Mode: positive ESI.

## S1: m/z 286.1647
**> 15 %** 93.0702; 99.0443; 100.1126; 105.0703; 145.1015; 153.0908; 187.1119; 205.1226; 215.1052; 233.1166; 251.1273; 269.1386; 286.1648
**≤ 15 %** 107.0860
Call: Ion formula C14H24NO5+; adduct and structure open. Confidence 1.00. Elutes at 3.7 min.
Fragment ions: m/z 93.0702 C7H9+ loss of C7H15NO5 | m/z 99.0443 C5H7O2+ loss of C9H17NO3 | m/z 105.0703 C8H9+ loss of C6H15NO5 | m/z 107.0860 C8H11+ loss of C6H13NO5 | m/z 145.1015 C11H13+ loss of C3H11NO5 | m/z 153.0908 C9H13O2+ loss of C5H11NO3 | m/z 187.1119 C13H15O+ loss of CH9NO4 | m/z 205.1226 C13H17O2+ loss of CH7NO3 | m/z 269.1386 C14H21O5+ loss of NH3 | m/z 286.1648 C14H24NO5+ (precursor)

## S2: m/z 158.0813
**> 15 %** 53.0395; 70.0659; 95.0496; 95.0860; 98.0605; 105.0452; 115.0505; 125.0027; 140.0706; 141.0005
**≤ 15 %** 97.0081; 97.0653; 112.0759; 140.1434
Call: C7H12NO3+; most likely C7H11NO3 as [M+H]+. No structure assigned. Confidence 0.82. Elutes at 1.2 min.
Fragment ions: m/z 53.0395 C4H5+ loss of C3H7NO3 | m/z 70.0659 C4H8N+ loss of C3H4O3 | m/z 95.0496 C6H7O+ loss of CH5NO2 | m/z 97.0653 C6H9O+ loss of CH3NO2 | m/z 98.0605 C5H8NO+ loss of C2H4O2 | m/z 112.0759 C6H10NO+ loss of CH2O2 | m/z 140.0706 C7H10NO2+ loss of H2O

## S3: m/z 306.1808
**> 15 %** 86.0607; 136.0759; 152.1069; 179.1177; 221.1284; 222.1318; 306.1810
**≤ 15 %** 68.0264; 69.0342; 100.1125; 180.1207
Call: C16H24N3O3+; most likely C16H23N3O3 as [M+H]+. No structure assigned. Class: Diazinanes. Confidence 0.88. Elutes at 5.3 min.
Fragment ions: m/z 69.0342 C4H5O+ | m/z 86.0607 C4H8NO+ | m/z 100.1125 C6H14N+ | m/z 136.0759 C8H10NO+ loss of C8H14N2O2 | m/z 152.1069 C9H14NO+ loss of C7H10N2O2 | m/z 179.1177 C10H15N2O+ loss of C6H9NO2 | m/z 221.1284 C12H17N2O2+ loss of C4H7NO | m/z 306.1810 C16H24N3O3+ (precursor)
Candidates for C16H23N3O3 [M+H]+, with the chance of each: O=C(CC1COCCN1)Oc1cccc(N2CCNCC2)c1 (in silico) 11% | O=C(CC1COCCN1)N1CCN(c2ccccc2O)CC1 8% | none of these 81%

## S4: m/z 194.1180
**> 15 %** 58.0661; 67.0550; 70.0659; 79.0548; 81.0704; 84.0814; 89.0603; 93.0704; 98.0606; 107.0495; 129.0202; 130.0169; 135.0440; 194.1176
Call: Ion formula probably C11H16NO2+. This ion alone may not settle the call. Confidence 0.65. Elutes at 5.9 min.
Fragment ions: m/z 58.0661 C3H8N+ loss of C8H8O2 | m/z 67.0550 C5H7+ loss of C6H9NO2 | m/z 70.0659 C4H8N+ loss of C7H8O2 | m/z 79.0548 C6H7+ loss of C5H9NO2 | m/z 81.0704 C6H9+ loss of C5H7NO2 | m/z 84.0814 C5H10N+ loss of C6H6O2 | m/z 93.0704 C7H9+ loss of C4H7NO2 | m/z 98.0606 C5H8NO+ loss of C6H8O | m/z 107.0495 C7H7O+ loss of C4H9NO | m/z 135.0440 C8H7O2+ loss of C3H9N | m/z 194.1176 C11H16NO2+ (precursor)

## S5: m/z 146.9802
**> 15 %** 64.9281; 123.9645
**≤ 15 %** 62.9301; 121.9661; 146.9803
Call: Likely inorganic or metal-containing ion. Confidence 0.80. Elutes at 11.3 min.

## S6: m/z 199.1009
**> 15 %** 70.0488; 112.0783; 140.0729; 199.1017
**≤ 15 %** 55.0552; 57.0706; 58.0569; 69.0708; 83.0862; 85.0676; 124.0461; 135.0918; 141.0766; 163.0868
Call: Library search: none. No formula scored well. Low-mass fragments fit 135.0918 C8H11N2+, 83.0862 C6H11+. Elutes at 2.3 min.

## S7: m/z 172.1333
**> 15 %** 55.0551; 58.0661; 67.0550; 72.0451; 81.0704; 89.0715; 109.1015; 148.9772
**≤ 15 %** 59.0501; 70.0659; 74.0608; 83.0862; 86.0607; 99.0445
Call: Ion formula C9H18NO2+; adduct and structure open. This scan alone may not settle the call. Confidence 0.96. Elutes at 1.1 min.
Fragment ions: m/z 55.0551 C4H7+ loss of C5H11NO2 | m/z 59.0501 C3H7O+ loss of C6H11NO | m/z 67.0550 C5H7+ loss of C4H11NO2 | m/z 81.0704 C6H9+ loss of C3H9NO2 | m/z 83.0862 C6H11+ loss of C3H7NO2 | m/z 99.0445 C5H7O2+ loss of C4H11N | m/z 109.1015 C8H13+ loss of CH5NO2

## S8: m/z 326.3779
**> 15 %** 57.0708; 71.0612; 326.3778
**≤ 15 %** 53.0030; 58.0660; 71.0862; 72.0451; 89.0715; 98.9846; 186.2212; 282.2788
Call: Ion formula C22H48N+; adduct and structure open. This scan alone may not settle the call. Elutes at 12.4 min.

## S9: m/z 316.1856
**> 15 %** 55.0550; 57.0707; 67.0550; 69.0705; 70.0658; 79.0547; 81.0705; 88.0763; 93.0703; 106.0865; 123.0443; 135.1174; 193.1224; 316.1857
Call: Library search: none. No formula scored well. Low-mass fragments fit 135.1174 C10H15+, 123.0443 C7H7O2+, 106.0865 C4H12NO2+, 93.0703 C7H9+, 88.0763 C4H10NO+, 81.0705 C6H9+, 79.0547 C6H7+. Elutes at 11.9 min.

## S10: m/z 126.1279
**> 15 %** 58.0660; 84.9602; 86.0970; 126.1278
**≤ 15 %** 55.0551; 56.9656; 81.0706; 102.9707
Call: Ion formula probably C8H16N+. Confidence 0.68. Elutes at 5.9 min.
Fragment ions: m/z 55.0551 C4H7+ loss of C4H9N | m/z 58.0660 C3H8N+ loss of C5H8 | m/z 81.0706 C6H9+ loss of C2H7N | m/z 86.0970 C5H12N+ loss of C3H4 | m/z 126.1278 C8H16N+ (precursor)

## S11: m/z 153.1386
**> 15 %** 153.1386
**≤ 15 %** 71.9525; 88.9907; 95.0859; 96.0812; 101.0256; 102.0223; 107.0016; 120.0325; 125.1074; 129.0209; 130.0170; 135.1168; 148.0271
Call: Ion formula probably C9H17N2+. Elutes at 6.0 min.

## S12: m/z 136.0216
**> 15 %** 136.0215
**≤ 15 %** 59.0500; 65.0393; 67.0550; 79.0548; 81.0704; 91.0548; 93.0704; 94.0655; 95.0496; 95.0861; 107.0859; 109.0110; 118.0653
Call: Ion formula probably C7H6NS+. This spectrum alone may not be enough to confirm it. Elutes at 2.5 min.

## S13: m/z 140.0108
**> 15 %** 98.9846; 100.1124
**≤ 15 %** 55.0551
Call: Ion formula probably C2H7NO4P+. This spectrum alone may not be enough to confirm it. Some main peaks are unassigned, so the spectrum may be mixed. Elutes at 9.7 min.

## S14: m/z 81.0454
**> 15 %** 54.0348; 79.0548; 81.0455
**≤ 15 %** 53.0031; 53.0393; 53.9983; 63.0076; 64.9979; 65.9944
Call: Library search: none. No formula scored well. Mass differences fit HCN to 54.0348. Elutes at 8.6 min.

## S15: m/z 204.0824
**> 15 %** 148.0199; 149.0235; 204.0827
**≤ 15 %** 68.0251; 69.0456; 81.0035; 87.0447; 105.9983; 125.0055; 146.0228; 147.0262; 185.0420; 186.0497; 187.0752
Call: Ion formula probably C7H13ClN5+. The selected precursor is its M+2 isotope peak. Elutes at 7.3 min.

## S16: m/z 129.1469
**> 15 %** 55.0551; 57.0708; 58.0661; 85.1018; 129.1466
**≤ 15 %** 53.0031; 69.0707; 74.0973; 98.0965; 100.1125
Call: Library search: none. No formula scored well. Elutes at 11.9 min.

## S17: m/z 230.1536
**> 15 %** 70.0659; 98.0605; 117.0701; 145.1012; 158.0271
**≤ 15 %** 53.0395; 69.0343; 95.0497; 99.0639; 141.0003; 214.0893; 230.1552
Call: C15H20NO+; most likely C15H19NO as [M+H]+. No structure assigned. Confidence 0.76. Elutes at 7.9 min.
Fragment ions: m/z 53.0395 C4H5+ loss of C11H15NO | m/z 69.0343 C4H5O+ loss of C11H15N | m/z 70.0659 C4H8N+ loss of C11H12O | m/z 95.0497 C6H7O+ loss of C9H13N | m/z 98.0605 C5H8NO+ loss of C10H12 | m/z 117.0701 C9H9+ loss of C6H11NO | m/z 145.1012 C11H13+ loss of C4H7NO | m/z 230.1552 C15H20NO+ (precursor)

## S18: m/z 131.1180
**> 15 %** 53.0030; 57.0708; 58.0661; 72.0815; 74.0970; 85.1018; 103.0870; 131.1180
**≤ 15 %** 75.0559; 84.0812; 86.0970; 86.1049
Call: C6H15N2O+; most likely C6H14N2O as [M+H]+. No structure assigned. Confidence 0.93. Elutes at 4.6 min.
Fragment ions: m/z 53.0030 C3HO+ loss of C3H14N2 | m/z 57.0708 C4H9+ loss of C2H6N2O | m/z 58.0661 C3H8N+ loss of C3H7NO | m/z 72.0815 C4H10N+ loss of C2H5NO | m/z 74.0970 C4H12N+ loss of C2H3NO | m/z 75.0559 C2H7N2O+ loss of C4H8 | m/z 84.0812 C5H10N+ loss of CH5NO | m/z 86.0970 C5H12N+ loss of CH3NO | m/z 103.0870 C4H11N2O+ loss of C2H4 | m/z 131.1180 C6H15N2O+ (precursor)
Candidates for C6H14N2O [M+H]+, with the chance of each: N-butyl-N-ethylnitrous amide, CCCCN(CC)N=O 31% | none of these 69%

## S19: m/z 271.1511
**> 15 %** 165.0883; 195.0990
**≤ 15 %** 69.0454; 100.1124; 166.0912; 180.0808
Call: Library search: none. No formula scored well. Elutes at 4.5 min.

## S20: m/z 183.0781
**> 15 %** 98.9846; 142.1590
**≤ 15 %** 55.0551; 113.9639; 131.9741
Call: [M+H]+ of C6H15O4P; best candidate, uncertain: Triethyl phosphate, CCOP(=O)(OCC)OCC. This spectrum alone may not be enough to confirm it. Confidence 0.53. Elutes at 9.7 min.
Fragment ions: m/z 55.0551 C4H7+ loss of C2H9O4P | m/z 98.9846 H4O4P+ loss of C6H12
Candidates for C6H15O4P [M+H]+, with the chance of each: Triethyl phosphate, CCOP(=O)(OCC)OCC 53% | none of these 47%

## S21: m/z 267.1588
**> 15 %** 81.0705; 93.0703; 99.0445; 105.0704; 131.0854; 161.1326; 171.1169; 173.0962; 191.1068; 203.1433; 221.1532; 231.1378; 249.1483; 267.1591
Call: Ion formula probably C15H23O4+. This spectrum alone may not be enough to confirm it. Confidence 0.83. Elutes at 6.7 min.
Fragment ions: m/z 81.0705 C6H9+ loss of C9H14O4 | m/z 93.0703 C7H9+ loss of C8H14O4 | m/z 99.0445 C5H7O2+ loss of C10H16O2 | m/z 105.0704 C8H9+ loss of C7H14O4 | m/z 131.0854 C10H11+ loss of C5H12O4 | m/z 161.1326 C12H17+ loss of C3H6O4 | m/z 171.1169 C13H15+ loss of C2H8O4 | m/z 173.0962 C12H13O+ loss of C3H10O3 | m/z 191.1068 C12H15O2+ loss of C3H8O2 | m/z 203.1433 C14H19O+ loss of CH2O2 + H2O | m/z 221.1532 C14H21O2+ loss of CH2O2 | m/z 231.1378 C15H19O2+ loss of 2 H2O | m/z 249.1483 C15H21O3+ loss of H2O | m/z 267.1591 C15H23O4+ (precursor)

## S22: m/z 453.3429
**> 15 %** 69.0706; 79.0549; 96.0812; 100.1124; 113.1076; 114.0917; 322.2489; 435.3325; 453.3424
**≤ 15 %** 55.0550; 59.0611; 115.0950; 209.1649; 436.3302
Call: Likely O=C1CCCCCNC(=O)CCCCCNC(=O)CCCCCNC(=O)CCCCCN1 (C24H44N4O4, [M+H]+). Class: Lactams. Confidence 0.74. Elutes at 4.0 min.
Fragment ions: m/z 55.0550 C4H7+ | m/z 59.0611 C2H7N2+ | m/z 69.0706 C5H9+ | m/z 79.0549 C6H7+ | m/z 96.0812 C6H10N+ | m/z 100.1124 C6H14N+ | m/z 113.1076 C6H13N2+ | m/z 114.0917 C6H12NO+ | m/z 209.1649 C12H21N2O+ | m/z 322.2489 C18H32N3O2+ loss of C6H13NO2 | m/z 453.3424 C24H45N4O4+ (precursor)
Candidates for C24H44N4O4 [M+H]+, with the chance of each: O=C1CCCCCNC(=O)CCCCCNC(=O)CCCCCNC(=O)CCCCCN1 74% | none of these 26%

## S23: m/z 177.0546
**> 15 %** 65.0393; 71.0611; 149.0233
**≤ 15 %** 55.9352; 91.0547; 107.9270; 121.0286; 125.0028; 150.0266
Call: C10H9O3+; most likely C10H8O3 as [M+H]+. No structure assigned. Confidence 0.86. Elutes at 2.7 min.
Fragment ions: m/z 65.0393 C5H5+ loss of C5H4O3 | m/z 91.0547 C7H7+ loss of C3H2O3 | m/z 121.0286 C7H5O2+ loss of C3H4O | m/z 149.0233 C8H5O3+ loss of C2H4

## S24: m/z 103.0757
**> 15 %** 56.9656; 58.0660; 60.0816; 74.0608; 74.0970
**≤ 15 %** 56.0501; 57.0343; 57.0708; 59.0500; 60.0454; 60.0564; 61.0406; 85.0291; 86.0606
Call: C5H11O2+; most likely C5H10O2 as [M+H]+. No structure assigned. Some main peaks are unassigned, so the spectrum may be mixed. Elutes at 1.3 min.

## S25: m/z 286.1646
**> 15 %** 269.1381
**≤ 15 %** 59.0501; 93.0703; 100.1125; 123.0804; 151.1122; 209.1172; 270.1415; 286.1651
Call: C14H24NO5+; most likely C14H20O5 as [M+NH4]+. No structure assigned. Confidence 0.89. Elutes at 8.0 min.
Fragment ions: m/z 59.0501 C3H7O+ | m/z 93.0703 C7H9+ loss of C7H15NO5 | m/z 123.0804 C8H11O+ loss of C6H13NO4 | m/z 151.1122 C10H15O+ loss of C4H9NO4 | m/z 209.1172 C12H17O3+ loss of C2H7NO2 | m/z 269.1381 C14H21O5+ loss of NH3 | m/z 286.1651 C14H24NO5+ (precursor)

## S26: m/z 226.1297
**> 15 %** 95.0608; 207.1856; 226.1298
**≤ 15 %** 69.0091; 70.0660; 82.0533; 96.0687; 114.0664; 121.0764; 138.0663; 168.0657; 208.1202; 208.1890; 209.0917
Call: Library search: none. No formula scored well. Mass differences fit H2O to 208.1202. Low-mass fragments fit 168.0657 C8H10NO3+, 138.0663 C6H8N3O+, 121.0764 C7H9N2+, 114.0664 C4H8N3O+, 95.0608 C5H7N2+. Elutes at 1.1 min.

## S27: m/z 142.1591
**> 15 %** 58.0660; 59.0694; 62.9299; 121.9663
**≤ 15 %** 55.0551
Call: Ion formula C9H20N+; adduct and structure open. This scan alone may not settle the call. Some main peaks are unassigned, so the spectrum may be mixed. Elutes at 9.9 min.

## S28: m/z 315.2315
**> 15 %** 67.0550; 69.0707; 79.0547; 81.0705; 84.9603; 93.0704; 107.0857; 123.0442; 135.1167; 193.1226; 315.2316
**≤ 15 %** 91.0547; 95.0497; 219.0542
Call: C21H31O2+; most likely C21H30O2 as [M+H]+. No structure assigned. Confidence 0.95. Elutes at 1.8 min.
Fragment ions: m/z 67.0550 C5H7+ | m/z 69.0707 C5H9+ | m/z 79.0547 C6H7+ | m/z 81.0705 C6H9+ | m/z 91.0547 C7H7+ | m/z 93.0704 C7H9+ | m/z 95.0497 C6H7O+ | m/z 107.0857 C8H11+ | m/z 123.0442 C7H7O2+ loss of C14H24 | m/z 135.1167 C10H15+ loss of C11H16O2 | m/z 193.1226 C12H17O2+ loss of C9H14 | m/z 315.2316 C21H31O2+ (precursor)
Candidates for C21H30O2 [M+H]+, with the chance of each: delta9-Tetrahydrocannabinol, CCCCCc1cc(O)c2c(c1)OC(C)(C)C1CCC(C)=CC21 16% | Cannabidiol, C=C(C)C1CCC(C)=CC1c1c(O)cc(CCCCC)cc1O 14% | C=C(C)C1CC(C)C=CC1c1c(O)cc(CCCCC)cc1O 4% | C=C(C)C1CCC=C(C)C1c1c(O)cc(CCCCC)cc1O 4% | none of these 62%

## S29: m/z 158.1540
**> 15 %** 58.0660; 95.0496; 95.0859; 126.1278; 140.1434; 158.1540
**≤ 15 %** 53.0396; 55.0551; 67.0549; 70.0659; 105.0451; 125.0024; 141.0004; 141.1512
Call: Ion formula probably C9H20NO+. Confidence 0.59. Elutes at 5.7 min.
Fragment ions: m/z 53.0396 C4H5+ loss of C5H15NO | m/z 55.0551 C4H7+ loss of C5H13NO | m/z 58.0660 C3H8N+ loss of C6H12O | m/z 67.0549 C5H7+ loss of C4H13NO | m/z 70.0659 C4H8N+ loss of C5H12O | m/z 95.0859 C7H11+ loss of C2H9NO | m/z 126.1278 C8H16N+ loss of CH4O | m/z 140.1434 C9H18N+ loss of H2O | m/z 158.1540 C9H20NO+ (precursor)

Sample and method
Organism listed for the study: Water
Method: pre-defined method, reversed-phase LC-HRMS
Material: drinking water passive sampler extract
Keywords: Network
Accession: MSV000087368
